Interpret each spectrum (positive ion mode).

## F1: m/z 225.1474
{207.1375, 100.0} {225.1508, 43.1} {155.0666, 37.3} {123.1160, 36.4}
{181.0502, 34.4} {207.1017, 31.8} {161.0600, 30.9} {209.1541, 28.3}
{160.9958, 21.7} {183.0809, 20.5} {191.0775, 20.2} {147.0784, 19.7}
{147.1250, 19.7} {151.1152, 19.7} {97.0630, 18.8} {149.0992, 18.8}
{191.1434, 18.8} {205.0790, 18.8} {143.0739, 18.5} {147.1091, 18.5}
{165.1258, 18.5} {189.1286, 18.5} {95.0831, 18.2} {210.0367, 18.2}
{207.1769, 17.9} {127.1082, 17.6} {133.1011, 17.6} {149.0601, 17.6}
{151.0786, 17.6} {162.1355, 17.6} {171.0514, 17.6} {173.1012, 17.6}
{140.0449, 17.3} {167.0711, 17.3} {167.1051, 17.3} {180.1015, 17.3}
Ion formula C13H21O3+; adduct and structure open. A better scan would help confirm this. Some main peaks are unassigned, so the spectrum may be mixed. Eluted at 2.8 min.

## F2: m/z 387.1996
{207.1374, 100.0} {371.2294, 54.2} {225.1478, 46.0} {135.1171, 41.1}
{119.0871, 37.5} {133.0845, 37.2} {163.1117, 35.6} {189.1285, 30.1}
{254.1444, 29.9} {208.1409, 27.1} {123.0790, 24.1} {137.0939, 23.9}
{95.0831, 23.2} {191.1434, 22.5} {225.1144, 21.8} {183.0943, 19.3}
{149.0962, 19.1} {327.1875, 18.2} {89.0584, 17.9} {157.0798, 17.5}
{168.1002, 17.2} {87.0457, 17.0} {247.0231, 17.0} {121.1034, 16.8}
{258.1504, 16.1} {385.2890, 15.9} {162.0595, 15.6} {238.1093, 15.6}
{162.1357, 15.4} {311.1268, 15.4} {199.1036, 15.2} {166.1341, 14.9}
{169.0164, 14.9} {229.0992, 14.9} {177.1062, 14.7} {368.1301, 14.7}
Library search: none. No confident formula. Losses from the precursor: C6H10O5 to 225.1478, C6H12O6 to 207.1374. Small ions: 135.1171 C10H15+. Eluted at 2.9 min.

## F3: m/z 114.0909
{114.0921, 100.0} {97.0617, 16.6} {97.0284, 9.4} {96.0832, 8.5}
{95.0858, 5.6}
Tentative composition C6H12NO+. Eluted at 2.8 min.

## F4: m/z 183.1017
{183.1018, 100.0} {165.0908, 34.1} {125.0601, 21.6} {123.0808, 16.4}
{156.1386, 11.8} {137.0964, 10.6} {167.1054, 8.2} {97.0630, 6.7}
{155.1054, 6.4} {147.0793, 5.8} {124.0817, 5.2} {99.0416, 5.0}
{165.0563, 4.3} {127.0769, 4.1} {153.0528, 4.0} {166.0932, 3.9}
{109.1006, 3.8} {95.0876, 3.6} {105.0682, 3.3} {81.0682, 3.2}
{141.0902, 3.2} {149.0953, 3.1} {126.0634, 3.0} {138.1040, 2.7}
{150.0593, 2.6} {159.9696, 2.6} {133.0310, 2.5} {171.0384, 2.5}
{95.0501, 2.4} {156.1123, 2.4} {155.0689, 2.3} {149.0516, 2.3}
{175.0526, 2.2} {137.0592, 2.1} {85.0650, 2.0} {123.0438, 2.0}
Ion formula C10H15O3+; adduct and structure open. A better scan would help confirm this. (p = 0.97). Eluted at 2.6 min.
Peaks:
85.0650 C5H9O+
95.0501 C6H7O+
109.1006 C8H13+
123.0438 C7H7O2+
123.0808 C8H11O+
125.0601 C7H9O2+
137.0592 C8H9O2+
137.0964 C9H13O+
141.0902 C8H13O2+
147.0793 C10H11O+
165.0908 C10H13O2+
183.1018 C10H15O3+ (precursor)

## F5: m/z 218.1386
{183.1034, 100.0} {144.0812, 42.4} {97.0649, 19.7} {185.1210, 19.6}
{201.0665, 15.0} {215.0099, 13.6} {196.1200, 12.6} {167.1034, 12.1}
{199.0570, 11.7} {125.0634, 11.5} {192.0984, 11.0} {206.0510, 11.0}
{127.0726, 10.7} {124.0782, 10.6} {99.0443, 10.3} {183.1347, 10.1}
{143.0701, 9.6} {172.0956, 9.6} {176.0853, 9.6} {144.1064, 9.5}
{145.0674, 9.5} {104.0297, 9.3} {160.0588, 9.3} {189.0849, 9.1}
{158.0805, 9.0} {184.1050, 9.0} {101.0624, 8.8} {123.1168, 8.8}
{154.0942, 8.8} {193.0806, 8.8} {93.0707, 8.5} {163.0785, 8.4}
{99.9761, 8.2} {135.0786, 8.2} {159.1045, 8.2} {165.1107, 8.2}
Ion formula C10H20NO4+; adduct and structure open. Eluted at 2.6 min.

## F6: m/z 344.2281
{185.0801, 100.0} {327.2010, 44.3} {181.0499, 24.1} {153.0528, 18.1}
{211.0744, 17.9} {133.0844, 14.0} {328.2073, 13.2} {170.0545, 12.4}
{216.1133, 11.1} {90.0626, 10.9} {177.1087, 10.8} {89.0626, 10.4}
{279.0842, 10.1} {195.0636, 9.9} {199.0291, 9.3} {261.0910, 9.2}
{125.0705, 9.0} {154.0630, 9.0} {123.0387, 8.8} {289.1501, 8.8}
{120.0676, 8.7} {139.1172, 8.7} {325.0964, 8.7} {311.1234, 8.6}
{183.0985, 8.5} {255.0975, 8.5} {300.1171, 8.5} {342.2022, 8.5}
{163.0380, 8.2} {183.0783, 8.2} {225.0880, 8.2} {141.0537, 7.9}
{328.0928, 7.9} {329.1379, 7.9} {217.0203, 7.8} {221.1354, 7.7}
Ion formula C14H34NO8+; adduct and structure open. A better scan would help confirm this. Eluted at 2.8 min.

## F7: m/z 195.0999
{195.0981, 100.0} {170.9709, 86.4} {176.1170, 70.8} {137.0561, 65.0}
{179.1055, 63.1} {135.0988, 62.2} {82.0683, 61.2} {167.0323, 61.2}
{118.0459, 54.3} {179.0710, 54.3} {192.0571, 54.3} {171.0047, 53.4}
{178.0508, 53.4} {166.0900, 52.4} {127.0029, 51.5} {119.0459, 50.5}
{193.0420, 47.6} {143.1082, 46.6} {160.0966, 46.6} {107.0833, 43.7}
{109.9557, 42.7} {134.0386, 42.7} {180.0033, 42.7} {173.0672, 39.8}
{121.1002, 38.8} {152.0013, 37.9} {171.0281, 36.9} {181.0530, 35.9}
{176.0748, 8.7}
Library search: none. No confident formula. Losses from the precursor: C2H2O3 to 121.1002. Eluted at 2.2 min.

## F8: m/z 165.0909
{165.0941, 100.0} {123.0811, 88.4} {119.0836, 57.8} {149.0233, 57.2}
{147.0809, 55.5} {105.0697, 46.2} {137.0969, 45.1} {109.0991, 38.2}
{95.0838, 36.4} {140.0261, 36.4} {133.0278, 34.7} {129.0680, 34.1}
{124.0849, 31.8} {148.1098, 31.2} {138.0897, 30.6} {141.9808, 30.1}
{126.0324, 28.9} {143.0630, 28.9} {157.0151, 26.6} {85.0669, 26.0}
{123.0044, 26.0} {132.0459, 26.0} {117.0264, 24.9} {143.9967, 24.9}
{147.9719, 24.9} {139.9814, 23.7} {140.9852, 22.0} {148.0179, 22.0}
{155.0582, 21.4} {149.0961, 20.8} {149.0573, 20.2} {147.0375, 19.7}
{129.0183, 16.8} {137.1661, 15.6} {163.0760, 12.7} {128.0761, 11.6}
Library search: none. No confident formula. Losses from the precursor: H2O to 147.0809, CO to 137.0969, C2H2O to 123.0811, C2H4O2 to 105.0697. Small ions: 137.0969 C9H13O+, 123.0811 C8H11O+, 105.0697 C8H9+. Eluted at 2.6 min.

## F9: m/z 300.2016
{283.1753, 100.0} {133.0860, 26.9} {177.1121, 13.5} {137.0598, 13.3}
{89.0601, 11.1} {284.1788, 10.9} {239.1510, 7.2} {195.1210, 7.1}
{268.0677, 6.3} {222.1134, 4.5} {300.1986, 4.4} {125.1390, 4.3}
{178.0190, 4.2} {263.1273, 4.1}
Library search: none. No confident formula. Losses from the precursor: NH3 to 283.1753. Small ions: 89.0601 C4H9O2+. Eluted at 2.9 min.

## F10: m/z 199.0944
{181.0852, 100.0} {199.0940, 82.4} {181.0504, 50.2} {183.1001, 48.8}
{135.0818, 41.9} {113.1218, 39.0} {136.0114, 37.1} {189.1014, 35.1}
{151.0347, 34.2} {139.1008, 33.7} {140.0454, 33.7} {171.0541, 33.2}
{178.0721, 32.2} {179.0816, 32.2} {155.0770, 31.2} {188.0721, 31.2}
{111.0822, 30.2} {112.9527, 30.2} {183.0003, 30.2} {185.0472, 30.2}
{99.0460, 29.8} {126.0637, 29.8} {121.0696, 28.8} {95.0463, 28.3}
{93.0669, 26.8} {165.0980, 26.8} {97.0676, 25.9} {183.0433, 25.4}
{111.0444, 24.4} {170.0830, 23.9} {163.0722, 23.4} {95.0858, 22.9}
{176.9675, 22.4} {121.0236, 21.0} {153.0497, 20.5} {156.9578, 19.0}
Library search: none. No confident formula. Losses from the precursor: 2 H2O to 163.0722. Eluted at 2.2 min.

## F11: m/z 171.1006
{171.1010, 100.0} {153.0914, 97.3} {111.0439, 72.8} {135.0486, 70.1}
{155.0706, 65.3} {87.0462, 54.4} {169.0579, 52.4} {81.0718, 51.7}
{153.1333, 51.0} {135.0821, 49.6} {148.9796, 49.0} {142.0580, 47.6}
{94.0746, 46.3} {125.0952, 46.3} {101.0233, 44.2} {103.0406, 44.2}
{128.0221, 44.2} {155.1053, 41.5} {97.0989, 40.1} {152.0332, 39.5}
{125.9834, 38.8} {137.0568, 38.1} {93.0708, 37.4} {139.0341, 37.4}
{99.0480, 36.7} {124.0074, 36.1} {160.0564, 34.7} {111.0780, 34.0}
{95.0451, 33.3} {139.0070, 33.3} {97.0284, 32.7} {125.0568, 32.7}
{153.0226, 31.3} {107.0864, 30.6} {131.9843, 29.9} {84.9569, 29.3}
Tentative composition C9H15O3+. A better scan would help confirm this. Some main peaks are unassigned, so the spectrum may be mixed. Eluted at 2.2 min.

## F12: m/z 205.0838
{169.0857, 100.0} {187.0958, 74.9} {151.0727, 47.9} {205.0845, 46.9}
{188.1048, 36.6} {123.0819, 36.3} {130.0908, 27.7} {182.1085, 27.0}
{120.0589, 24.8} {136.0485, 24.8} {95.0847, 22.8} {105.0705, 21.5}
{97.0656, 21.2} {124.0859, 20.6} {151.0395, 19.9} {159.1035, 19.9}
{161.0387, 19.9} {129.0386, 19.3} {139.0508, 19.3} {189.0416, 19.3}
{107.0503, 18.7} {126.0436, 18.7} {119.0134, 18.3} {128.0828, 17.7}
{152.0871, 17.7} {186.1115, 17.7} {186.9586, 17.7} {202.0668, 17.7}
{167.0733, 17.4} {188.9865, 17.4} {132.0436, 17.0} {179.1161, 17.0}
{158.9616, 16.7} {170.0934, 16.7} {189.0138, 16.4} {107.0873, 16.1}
C10H14NaO3+; most likely C10H14O3 as [M+Na]+. No structure assigned. Eluted at 2.5 min.

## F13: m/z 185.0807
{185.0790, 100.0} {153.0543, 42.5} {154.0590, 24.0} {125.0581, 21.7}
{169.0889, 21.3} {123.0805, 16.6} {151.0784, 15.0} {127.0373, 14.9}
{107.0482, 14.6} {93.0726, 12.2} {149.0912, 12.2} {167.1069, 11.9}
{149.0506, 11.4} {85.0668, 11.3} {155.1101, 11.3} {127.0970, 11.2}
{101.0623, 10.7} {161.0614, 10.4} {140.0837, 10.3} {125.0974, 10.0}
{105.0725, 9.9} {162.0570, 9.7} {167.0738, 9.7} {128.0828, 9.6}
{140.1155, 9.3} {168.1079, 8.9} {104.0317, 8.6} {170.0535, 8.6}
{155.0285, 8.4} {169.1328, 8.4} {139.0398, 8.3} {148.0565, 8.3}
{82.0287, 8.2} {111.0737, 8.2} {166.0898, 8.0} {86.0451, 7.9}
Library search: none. No confident formula. Losses from the precursor: CH4O to 153.0543, C2H6O to 139.0398. Small ions: 139.0398 C7H7O3+. Eluted at 2.8 min.

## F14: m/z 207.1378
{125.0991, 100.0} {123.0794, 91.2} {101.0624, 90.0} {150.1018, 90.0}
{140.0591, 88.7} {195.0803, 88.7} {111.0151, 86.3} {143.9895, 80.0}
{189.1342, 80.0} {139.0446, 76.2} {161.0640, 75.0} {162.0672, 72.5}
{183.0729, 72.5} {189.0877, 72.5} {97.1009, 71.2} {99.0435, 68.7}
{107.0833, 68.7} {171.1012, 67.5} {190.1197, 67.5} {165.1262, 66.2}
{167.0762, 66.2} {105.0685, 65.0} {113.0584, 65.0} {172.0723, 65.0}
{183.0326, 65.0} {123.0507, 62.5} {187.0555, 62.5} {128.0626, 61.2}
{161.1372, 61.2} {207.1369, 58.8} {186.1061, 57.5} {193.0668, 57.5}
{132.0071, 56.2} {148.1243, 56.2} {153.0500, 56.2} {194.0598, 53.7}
Tentative composition C13H19O2+. Some main peaks are unassigned, so the spectrum may be mixed. Eluted at 2.8 min.

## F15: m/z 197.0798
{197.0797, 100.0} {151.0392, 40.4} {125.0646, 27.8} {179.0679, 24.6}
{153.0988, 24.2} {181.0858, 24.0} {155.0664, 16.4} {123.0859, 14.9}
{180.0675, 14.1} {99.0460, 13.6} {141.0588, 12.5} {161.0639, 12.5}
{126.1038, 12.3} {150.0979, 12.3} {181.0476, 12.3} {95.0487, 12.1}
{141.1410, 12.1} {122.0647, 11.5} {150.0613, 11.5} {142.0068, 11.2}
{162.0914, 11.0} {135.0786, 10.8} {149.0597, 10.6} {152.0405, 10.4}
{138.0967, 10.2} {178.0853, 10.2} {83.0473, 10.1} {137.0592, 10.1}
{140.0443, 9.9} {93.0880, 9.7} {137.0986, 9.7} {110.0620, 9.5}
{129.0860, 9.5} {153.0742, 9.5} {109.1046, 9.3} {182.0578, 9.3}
Ion formula C10H13O4+; adduct and structure open. A better scan would help confirm this. Some main peaks are unassigned, so the spectrum may be mixed. Eluted at 2.5 min.

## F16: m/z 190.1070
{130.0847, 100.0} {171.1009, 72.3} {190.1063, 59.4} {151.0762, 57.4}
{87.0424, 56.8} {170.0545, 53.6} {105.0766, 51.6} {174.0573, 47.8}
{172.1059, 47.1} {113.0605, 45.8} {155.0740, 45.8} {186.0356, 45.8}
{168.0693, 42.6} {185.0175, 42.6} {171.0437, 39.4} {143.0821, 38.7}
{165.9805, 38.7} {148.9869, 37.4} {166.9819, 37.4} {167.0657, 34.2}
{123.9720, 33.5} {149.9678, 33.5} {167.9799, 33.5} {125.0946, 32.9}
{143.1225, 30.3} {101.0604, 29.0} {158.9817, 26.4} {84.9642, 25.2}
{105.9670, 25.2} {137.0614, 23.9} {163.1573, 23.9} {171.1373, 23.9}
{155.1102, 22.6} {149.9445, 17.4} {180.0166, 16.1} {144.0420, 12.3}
Tentative composition C8H16NO4+. Some main peaks are unassigned, so the spectrum may be mixed. Eluted at 2.2 min.

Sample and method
Organism or sample type: Homo sapiens
Instrument: maXis
Study design: MS/MS data were collected from the skin of people living in towns and from surfaces in their homes (walls and floors of living room, bedroom, kitchen and bathroom). The study looks at how urbanization and house features shape the chemistry of skin and the built environment.
Sample: material: house floor surface swab
Study: Amazon urbanization skin and environmental samples
